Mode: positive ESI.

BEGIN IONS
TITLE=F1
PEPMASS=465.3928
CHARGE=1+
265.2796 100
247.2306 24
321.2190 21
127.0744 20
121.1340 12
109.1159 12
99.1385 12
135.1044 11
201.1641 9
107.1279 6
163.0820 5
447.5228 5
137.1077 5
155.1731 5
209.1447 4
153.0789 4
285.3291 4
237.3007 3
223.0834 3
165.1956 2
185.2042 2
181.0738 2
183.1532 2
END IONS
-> Ion formula C29H53O4+; adduct and structure open. This scan alone may not settle the call. tR 26.0 min.

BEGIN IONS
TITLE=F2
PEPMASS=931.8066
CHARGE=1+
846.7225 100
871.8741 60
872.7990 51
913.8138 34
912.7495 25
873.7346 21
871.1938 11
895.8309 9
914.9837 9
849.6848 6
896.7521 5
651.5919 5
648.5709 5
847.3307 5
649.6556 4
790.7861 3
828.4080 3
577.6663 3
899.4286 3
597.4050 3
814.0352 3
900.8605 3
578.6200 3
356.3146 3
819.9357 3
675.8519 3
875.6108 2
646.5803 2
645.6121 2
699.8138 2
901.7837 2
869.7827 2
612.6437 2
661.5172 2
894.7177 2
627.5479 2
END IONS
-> Ion formula probably C57H107N2O7+. This ion alone may not settle the call. tR 25.9 min.

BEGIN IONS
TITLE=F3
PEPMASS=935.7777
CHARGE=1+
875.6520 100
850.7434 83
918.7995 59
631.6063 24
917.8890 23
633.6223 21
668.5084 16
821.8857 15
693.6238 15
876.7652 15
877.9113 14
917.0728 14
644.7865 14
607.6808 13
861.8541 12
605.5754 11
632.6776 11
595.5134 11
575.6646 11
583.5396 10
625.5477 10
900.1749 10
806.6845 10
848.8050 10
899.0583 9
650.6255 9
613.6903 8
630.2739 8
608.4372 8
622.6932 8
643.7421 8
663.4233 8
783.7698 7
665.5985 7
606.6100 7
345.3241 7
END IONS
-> Ion formula probably C59H103N2O6+. This ion alone may not settle the call. tR 26.5 min.

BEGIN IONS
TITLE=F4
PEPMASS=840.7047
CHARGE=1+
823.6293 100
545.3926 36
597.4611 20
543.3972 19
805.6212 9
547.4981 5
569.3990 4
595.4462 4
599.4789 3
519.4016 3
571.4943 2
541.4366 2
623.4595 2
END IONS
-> Ion formula probably C53H94NO6+. This scan alone may not settle the call. Some main peaks are unassigned, so the spectrum may be mixed. tR 25.8 min.

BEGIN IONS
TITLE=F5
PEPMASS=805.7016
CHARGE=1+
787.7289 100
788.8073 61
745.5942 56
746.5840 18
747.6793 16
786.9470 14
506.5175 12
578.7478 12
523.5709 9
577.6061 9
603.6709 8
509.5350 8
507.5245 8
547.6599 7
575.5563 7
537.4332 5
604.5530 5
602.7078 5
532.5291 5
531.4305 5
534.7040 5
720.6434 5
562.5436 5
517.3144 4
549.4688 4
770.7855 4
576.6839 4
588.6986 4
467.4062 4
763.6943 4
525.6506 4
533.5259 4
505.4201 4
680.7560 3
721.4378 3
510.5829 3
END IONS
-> Ion formula probably C49H93N2O6+. This ion alone may not settle the call. Some main peaks are unassigned, so the spectrum may be mixed. tR 26.0 min.

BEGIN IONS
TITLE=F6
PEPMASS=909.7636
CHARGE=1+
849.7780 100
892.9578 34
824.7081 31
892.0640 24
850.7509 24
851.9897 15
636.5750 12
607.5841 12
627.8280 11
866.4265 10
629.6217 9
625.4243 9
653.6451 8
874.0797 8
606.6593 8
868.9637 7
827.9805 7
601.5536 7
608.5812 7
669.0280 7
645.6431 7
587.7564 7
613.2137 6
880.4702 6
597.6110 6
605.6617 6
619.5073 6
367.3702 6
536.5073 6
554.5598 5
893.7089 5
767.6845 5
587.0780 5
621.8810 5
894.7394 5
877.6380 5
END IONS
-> Ion formula probably C57H101N2O6+. This ion alone may not settle the call. tR 26.4 min.

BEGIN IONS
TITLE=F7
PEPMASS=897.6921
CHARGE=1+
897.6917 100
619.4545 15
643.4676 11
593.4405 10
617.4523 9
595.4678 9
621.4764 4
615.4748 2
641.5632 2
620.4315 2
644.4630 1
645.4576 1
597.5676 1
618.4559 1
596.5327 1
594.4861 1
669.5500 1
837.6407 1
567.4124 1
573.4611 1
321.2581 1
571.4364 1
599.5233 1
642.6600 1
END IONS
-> Ion formula probably C57H94NaO6+. tR 26.2 min.
Annotated peaks: m/z 321.2581 C24H33+ | m/z 595.4678 C37H64NaO4+ | m/z 617.4523 C39H62NaO4+ | m/z 643.4676 C41H64NaO4+ | m/z 897.6917 C57H94NaO6+ (precursor)

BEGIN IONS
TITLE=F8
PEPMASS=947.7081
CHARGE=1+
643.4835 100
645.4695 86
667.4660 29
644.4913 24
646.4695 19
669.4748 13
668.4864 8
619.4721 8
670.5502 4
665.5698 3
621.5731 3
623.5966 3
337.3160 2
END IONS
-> Ion C61H96NaO6+, likely [M+Na]+ of C61H96O6; structure open. This scan alone may not settle the call. tR 26.2 min.
Annotated peaks: m/z 643.4835 C45H64NaO+ | m/z 644.4913 C45H65NaO+• | m/z 646.4695 C44H63NaO2+•

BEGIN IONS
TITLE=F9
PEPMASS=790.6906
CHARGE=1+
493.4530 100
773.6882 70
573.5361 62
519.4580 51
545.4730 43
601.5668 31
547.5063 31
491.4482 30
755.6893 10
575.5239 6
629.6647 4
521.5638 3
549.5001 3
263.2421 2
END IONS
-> Ion formula C49H92NO6+; adduct and structure open. This scan alone may not settle the call. tR 26.1 min.

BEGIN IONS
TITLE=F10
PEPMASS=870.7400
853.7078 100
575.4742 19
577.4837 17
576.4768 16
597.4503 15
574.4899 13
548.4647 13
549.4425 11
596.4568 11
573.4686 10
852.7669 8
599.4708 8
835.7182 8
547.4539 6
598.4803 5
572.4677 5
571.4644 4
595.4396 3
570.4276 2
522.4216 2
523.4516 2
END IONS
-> Ion formula probably C55H98NO6+. The selected precursor is its M+2 isotope peak. tR 26.5 min.

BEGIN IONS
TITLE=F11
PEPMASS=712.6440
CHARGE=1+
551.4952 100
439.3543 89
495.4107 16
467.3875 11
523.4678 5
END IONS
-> Ion formula probably C43H86NO6+. Some main peaks are unassigned, so the spectrum may be mixed. tR 25.9 min.

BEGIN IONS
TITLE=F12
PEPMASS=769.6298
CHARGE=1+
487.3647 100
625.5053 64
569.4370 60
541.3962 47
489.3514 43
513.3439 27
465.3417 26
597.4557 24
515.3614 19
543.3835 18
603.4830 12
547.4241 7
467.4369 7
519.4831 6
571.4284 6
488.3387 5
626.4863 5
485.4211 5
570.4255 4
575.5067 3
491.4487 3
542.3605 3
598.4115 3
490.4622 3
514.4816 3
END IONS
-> Ion formula probably C47H86NaO6+. This scan alone may not settle the call. tR 26.0 min.

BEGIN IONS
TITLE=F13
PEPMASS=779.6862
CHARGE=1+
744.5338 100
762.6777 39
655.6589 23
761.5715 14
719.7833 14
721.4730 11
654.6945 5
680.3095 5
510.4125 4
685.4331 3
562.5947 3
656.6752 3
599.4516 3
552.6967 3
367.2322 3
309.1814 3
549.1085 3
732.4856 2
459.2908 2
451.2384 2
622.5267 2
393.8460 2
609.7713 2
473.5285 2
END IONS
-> Ion formula probably C47H91N2O6+. This ion alone may not settle the call. Some main peaks are unassigned, so the spectrum may be mixed. tR 26.0 min.

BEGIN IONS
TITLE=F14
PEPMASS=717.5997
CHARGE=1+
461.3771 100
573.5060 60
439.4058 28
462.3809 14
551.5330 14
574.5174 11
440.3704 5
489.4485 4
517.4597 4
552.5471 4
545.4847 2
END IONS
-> Ion formula C43H82NaO6+; adduct and structure open. This scan alone may not settle the call. tR 26.0 min.

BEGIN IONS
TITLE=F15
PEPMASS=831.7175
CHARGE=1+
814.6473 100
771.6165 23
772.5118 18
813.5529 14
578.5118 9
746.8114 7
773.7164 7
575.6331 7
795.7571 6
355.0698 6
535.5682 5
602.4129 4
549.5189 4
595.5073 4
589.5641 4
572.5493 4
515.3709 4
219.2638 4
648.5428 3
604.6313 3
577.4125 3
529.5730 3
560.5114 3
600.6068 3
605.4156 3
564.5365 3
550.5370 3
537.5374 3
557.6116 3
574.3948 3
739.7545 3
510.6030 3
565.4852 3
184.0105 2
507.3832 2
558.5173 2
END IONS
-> Ion formula probably C51H95N2O6+. This ion alone may not settle the call. Some main peaks are unassigned, so the spectrum may be mixed. tR 26.2 min.

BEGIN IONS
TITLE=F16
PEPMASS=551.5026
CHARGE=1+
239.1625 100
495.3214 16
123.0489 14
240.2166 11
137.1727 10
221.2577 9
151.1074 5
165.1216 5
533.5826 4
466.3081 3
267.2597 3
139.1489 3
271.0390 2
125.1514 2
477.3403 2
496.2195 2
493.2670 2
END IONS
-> Ion formula C35H67O4+; adduct and structure open. This scan alone may not settle the call. tR 26.0 min.

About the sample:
Species: Homo sapiens
Instrument: LTQ Velos ETD
Clinical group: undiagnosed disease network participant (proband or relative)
Material: blood plasma
Method: LC-MS/MS lipidomics, positive mode
Dataset: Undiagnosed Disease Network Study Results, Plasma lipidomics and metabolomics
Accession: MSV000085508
